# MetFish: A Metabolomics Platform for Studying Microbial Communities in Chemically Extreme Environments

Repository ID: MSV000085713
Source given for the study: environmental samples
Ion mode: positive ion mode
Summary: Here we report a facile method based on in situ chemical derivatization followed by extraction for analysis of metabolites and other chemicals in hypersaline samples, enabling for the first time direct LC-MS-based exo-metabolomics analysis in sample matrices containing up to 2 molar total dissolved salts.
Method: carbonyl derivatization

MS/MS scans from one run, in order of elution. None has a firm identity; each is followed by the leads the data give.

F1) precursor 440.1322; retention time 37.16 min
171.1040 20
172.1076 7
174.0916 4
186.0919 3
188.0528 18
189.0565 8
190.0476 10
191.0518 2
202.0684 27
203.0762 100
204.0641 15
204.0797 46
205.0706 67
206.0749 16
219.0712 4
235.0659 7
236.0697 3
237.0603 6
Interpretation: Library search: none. Ranked ion formulas (unconfirmed): C15H26N3O10S+ 0.17.

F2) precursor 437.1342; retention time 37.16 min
170.0955 1
171.1042 12
174.0911 2
186.0916 2
188.0528 17 C11H10NS+
189.0564 1
202.0685 30 C12H12NS+
203.0763 100
204.0794 7
219.0711 4
235.0660 9
437.1338 1 C24H25N2O2S2+ precursor
Interpretation: C24H25N2O2S2+; most likely C24H24N2O2S2 as [M+H]+. No structure assigned.
Ranked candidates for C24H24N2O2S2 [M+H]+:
- CN(C)c1cccc2c(SS(=O)(=O)c3cccc4c(N(C)C)cccc34)cccc12 (in silico): 15%
- not listed: 85%

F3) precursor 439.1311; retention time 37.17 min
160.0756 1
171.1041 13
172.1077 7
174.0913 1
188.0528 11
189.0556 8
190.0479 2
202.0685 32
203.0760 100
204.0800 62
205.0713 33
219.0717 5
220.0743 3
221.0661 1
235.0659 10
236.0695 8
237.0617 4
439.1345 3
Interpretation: Tentative composition C24H25N2O2S2+. The selected precursor is its M+2 isotope peak.

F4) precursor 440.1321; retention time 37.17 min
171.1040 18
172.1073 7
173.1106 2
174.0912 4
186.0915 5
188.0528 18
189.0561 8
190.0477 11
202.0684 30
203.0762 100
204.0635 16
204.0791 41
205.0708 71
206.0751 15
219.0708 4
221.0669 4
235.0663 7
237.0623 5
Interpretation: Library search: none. Ranked ion formulas (unconfirmed): C15H26N3O10S+ 0.13.

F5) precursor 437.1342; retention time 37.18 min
160.0757 1
171.1042 12
174.0910 2
186.0918 2
188.0529 17 C11H10NS+
202.0685 30 C12H12NS+
203.0763 100
204.0793 6
219.0712 4
235.0660 9
437.1360 1 C24H25N2O2S2+ precursor
Interpretation: C24H25N2O2S2+; most likely C24H24N2O2S2 as [M+H]+. No structure assigned.
Ranked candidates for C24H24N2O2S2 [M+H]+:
- CN(C)c1cccc2c(SS(=O)(=O)c3cccc4c(N(C)C)cccc34)cccc12 (in silico): 15%
- not listed: 85%

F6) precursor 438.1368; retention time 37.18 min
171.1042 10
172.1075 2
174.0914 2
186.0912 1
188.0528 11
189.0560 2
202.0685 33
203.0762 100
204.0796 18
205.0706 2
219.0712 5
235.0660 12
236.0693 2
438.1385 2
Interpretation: C24H25N2O2S2+; most likely C24H24N2O2S2 as [M+H]+. No structure assigned. The selected precursor is its M+1 isotope peak.

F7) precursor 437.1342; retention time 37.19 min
171.1042 11
174.0914 2
186.0913 2
188.0528 17 C11H10NS+
202.0685 29 C12H12NS+
203.0763 100
204.0795 8
219.0711 4
235.0660 8
437.1369 1 C24H25N2O2S2+ precursor
Interpretation: C24H25N2O2S2+; most likely C24H24N2O2S2 as [M+H]+. No structure assigned.
Ranked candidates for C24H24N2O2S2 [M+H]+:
- CN(C)c1cccc2c(SS(=O)(=O)c3cccc4c(N(C)C)cccc34)cccc12 (in silico): 15%
- not listed: 85%

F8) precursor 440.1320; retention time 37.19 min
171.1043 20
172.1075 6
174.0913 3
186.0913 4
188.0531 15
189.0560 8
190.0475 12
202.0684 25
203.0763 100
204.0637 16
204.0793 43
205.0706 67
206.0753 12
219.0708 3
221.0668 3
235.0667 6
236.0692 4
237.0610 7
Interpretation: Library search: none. Ranked ion formulas (unconfirmed): C15H26N3O10S+ 0.13.

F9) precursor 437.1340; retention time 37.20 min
160.0752 1
171.1041 12
174.0915 2
186.0911 2
188.0527 16 C11H10NS+
189.0560 1
202.0685 29 C12H12NS+
203.0763 100
204.0794 5
219.0711 4
235.0661 9
Interpretation: C24H25N2O2S2+; most likely C24H24N2O2S2 as [M+H]+. No structure assigned.
Ranked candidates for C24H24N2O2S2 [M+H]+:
- CN(C)c1cccc2c(SS(=O)(=O)c3cccc4c(N(C)C)cccc34)cccc12 (in silico): 15%
- not listed: 85%

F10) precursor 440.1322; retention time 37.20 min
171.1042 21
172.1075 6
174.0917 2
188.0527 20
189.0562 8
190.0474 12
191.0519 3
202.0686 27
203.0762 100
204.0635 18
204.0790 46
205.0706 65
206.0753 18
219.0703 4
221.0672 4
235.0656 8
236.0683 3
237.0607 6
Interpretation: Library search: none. Ranked ion formulas (unconfirmed): C15H26N3O10S+ 0.15.

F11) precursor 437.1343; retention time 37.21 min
171.1041 12
174.0914 2
186.0911 2
188.0528 17 C11H10NS+
202.0684 31 C12H12NS+
203.0762 100
204.0793 4
219.0710 4
235.0660 9
437.1347 1 C24H25N2O2S2+ precursor
Interpretation: C24H25N2O2S2+; most likely C24H24N2O2S2 as [M+H]+. No structure assigned.
Ranked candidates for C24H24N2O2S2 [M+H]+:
- CN(C)c1cccc2c(SS(=O)(=O)c3cccc4c(N(C)C)cccc34)cccc12 (in silico): 15%
- not listed: 85%

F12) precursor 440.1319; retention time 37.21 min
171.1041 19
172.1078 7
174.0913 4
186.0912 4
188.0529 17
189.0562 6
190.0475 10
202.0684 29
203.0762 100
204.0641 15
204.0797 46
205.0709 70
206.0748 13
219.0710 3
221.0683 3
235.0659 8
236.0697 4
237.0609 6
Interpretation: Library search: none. Ranked ion formulas (unconfirmed): C15H26N3O10S+ 0.17.

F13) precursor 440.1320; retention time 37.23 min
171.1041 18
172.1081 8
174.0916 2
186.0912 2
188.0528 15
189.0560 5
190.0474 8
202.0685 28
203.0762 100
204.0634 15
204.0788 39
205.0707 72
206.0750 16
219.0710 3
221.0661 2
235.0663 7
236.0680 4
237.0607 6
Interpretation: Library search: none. Ranked ion formulas (unconfirmed): C15H26N3O10S+ 0.17.

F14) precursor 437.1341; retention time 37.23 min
160.0755 1
170.0966 1
171.1041 12
174.0914 2
186.0915 2
188.0528 18 C11H10NS+
202.0685 29 C12H12NS+
203.0763 100
204.0796 7
219.0712 4
235.0659 10
Interpretation: C24H25N2O2S2+; most likely C24H24N2O2S2 as [M+H]+. No structure assigned.
Ranked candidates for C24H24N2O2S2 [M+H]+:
- CN(C)c1cccc2c(SS(=O)(=O)c3cccc4c(N(C)C)cccc34)cccc12 (in silico): 15%
- not listed: 85%

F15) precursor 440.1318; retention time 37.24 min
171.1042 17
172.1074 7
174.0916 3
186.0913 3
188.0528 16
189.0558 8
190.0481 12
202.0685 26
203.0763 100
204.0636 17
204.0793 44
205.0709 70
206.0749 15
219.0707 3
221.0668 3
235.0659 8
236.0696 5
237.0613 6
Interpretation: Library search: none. Ranked ion formulas (unconfirmed): C21H23NNaO8+ 0.14.
